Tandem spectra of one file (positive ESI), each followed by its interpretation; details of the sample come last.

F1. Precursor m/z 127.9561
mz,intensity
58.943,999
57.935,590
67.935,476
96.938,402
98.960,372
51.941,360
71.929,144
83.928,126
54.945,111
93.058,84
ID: Likely inorganic or metal-containing ion. Estimated probability 0.80.

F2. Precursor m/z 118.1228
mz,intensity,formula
59.073,999,
58.066,708,C3H8N+
44.050,377,C2H6N+
72.081,343,C4H10N+
45.034,191,C2H5O+
100.112,177,C6H14N+
72.937,157,
46.066,97,C2H8N+
74.097,91,C4H12N+
118.122,82,precursor
ID: [M+H]+ of C6H15NO, probably N,N-Diethylethanolamine, CCN(CC)CCO. Likely class: Organonitrogen compounds. Estimated probability 0.80.
Candidates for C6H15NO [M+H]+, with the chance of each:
N,N-Diethylethanolamine, CCN(CC)CCO (80%)
other (20%)

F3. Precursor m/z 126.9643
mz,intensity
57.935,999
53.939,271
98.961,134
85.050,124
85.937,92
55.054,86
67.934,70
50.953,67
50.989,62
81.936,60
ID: Likely inorganic or metal-containing ion. Estimated probability 0.80.

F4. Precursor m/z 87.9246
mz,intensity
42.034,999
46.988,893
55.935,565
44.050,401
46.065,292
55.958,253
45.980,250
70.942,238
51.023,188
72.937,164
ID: Likely inorganic or metal-containing ion. Estimated probability 0.80.

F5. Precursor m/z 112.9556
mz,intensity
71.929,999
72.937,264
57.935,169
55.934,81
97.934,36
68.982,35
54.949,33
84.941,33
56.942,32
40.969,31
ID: Likely inorganic or metal-containing ion. Estimated probability 0.80.

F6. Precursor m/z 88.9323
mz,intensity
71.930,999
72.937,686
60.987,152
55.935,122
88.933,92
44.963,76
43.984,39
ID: Likely inorganic or metal-containing ion. Estimated probability 0.80.

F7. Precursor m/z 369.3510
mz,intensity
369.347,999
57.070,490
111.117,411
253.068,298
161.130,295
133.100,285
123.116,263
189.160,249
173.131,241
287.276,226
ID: Low-mass fragments fit 133.100 C10H13+, 123.116 C9H15+, 111.117 C8H15+, 57.070 C4H9+.

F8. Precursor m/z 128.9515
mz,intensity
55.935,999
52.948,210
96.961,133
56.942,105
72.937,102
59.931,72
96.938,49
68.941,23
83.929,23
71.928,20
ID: Likely inorganic or metal-containing ion. Estimated probability 0.80.

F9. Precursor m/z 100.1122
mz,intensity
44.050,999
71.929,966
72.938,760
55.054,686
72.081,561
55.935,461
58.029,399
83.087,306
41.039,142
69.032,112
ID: Likely formula C6H13N ([M+H]+, ion C6H14N+).

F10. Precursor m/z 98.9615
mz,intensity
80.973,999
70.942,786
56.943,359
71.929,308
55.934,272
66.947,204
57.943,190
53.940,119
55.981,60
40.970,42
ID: Likely inorganic or metal-containing ion. Estimated probability 0.80.

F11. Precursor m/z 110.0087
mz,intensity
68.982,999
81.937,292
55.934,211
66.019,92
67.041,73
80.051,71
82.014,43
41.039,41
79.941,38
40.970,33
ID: Likely inorganic or metal-containing ion. Estimated probability 0.80.

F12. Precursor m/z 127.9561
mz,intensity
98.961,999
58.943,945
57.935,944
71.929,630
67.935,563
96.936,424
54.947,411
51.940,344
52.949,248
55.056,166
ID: Likely inorganic or metal-containing ion. Estimated probability 0.80.

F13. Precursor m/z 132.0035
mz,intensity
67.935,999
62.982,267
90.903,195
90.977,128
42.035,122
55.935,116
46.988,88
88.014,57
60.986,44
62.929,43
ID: Likely inorganic or metal-containing ion. Estimated probability 0.80.

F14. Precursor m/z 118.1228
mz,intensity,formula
59.073,999,
58.065,616,C3H8N+
44.050,421,C2H6N+
72.081,398,C4H10N+
45.034,220,C2H5O+
100.112,203,C6H14N+
118.123,104,precursor
74.096,81,C4H12N+
72.937,73,
71.929,54,
ID: [M+H]+ of C6H15NO, probably N,N-Diethylethanolamine, CCN(CC)CCO. Estimated probability 0.80.
Candidates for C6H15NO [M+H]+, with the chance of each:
N,N-Diethylethanolamine, CCN(CC)CCO (80%)
other (20%)

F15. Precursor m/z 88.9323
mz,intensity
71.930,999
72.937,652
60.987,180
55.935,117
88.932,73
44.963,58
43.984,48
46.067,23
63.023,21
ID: Likely inorganic or metal-containing ion. Estimated probability 0.80.

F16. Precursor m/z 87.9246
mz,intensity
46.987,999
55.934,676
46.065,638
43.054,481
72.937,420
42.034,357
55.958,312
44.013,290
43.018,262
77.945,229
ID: Unassigned.

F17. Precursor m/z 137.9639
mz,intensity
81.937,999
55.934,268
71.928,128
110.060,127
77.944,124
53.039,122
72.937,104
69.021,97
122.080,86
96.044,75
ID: Likely inorganic or metal-containing ion. Estimated probability 0.80.

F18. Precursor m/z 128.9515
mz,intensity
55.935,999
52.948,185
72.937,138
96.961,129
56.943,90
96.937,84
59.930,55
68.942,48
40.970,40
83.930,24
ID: Likely inorganic or metal-containing ion. Estimated probability 0.80.

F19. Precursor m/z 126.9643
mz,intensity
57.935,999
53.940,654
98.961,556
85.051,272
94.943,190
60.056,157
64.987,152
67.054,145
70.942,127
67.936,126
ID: Likely inorganic or metal-containing ion. Estimated probability 0.80.

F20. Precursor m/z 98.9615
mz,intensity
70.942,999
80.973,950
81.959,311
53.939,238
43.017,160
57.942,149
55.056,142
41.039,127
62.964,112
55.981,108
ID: Likely inorganic or metal-containing ion. Estimated probability 0.80.

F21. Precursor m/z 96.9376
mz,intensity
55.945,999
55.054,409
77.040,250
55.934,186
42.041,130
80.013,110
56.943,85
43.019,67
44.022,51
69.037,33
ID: Likely inorganic or metal-containing ion. Estimated probability 0.80.

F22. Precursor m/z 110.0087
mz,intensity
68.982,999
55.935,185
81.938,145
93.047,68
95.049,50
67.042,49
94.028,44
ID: Likely inorganic or metal-containing ion. Estimated probability 0.80.

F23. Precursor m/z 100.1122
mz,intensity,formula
72.937,999,
44.050,954,C2H6N+
55.055,823,C4H7+
71.929,803,
72.081,363,C4H10N+
55.934,241,
58.029,210,
41.039,180,C3H5+
100.112,173,precursor
71.952,100,
ID: Likely formula C6H13N ([M+H]+, ion C6H14N+). Estimated probability 0.97.
Candidates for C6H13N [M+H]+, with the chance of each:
CC1CCCCN1 (23%)
4-Methylpiperidine, CC1CCNCC1 (6%)
Hexamethyleneimine, C1CCCNCC1 (5%)
Cyclohexylamine, NC1CCCCC1 (5%)
other (61%)

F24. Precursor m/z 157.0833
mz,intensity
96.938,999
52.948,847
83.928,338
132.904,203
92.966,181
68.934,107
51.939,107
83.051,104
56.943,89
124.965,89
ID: Likely inorganic or metal-containing ion. Estimated probability 0.80.

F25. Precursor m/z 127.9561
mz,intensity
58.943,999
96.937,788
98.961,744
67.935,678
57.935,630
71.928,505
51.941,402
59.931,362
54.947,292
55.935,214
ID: Likely inorganic or metal-containing ion. Estimated probability 0.80.

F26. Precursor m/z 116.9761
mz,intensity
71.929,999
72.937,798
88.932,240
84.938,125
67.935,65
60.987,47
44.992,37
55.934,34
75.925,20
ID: Likely inorganic or metal-containing ion. Estimated probability 0.80.

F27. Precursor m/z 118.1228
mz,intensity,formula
59.073,999,
58.065,599,C3H8N+
44.050,355,C2H6N+
72.081,259,C4H10N+
45.034,221,C2H5O+
100.112,201,C6H14N+
118.123,198,precursor
72.937,81,
74.097,61,C4H12N+
73.938,36,
ID: [M+H]+ of C6H15NO, probably N,N-Diethylethanolamine, CCN(CC)CCO. Estimated probability 0.80.
Candidates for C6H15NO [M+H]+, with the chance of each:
N,N-Diethylethanolamine, CCN(CC)CCO (80%)
other (20%)

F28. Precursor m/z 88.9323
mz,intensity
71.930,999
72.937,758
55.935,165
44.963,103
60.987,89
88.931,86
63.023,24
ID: Likely inorganic or metal-containing ion. Estimated probability 0.80.

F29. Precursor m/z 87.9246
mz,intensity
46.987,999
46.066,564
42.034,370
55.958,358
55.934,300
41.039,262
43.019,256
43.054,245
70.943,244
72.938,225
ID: No annotation.

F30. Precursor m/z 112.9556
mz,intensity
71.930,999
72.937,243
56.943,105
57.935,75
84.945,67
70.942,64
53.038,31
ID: Likely inorganic or metal-containing ion. Estimated probability 0.80.

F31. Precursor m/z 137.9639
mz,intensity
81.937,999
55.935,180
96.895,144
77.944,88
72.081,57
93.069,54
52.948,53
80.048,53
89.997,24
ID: Likely inorganic or metal-containing ion. Estimated probability 0.80.

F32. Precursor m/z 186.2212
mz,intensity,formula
186.220,999,precursor
130.159,693,C8H20N+
57.070,421,C4H9+
74.097,316,
41.039,228,C3H5+
138.980,95,
126.968,60,
128.142,44,C8H18N+
124.966,37,
110.963,33,
ID: Tentative composition C12H28N+. This spectrum alone may not be enough to confirm it. Estimated probability 0.84.

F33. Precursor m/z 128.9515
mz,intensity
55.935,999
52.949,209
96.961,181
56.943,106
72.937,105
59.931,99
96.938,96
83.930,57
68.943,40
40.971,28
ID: Likely inorganic or metal-containing ion. Estimated probability 0.80.

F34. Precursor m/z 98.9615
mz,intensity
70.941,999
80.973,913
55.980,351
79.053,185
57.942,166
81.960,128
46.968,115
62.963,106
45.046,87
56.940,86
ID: Likely inorganic or metal-containing ion. Estimated probability 0.80.

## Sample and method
Species: Homo sapiens
Mass spectrometer: 6545 Q-TOF LC/MS
Data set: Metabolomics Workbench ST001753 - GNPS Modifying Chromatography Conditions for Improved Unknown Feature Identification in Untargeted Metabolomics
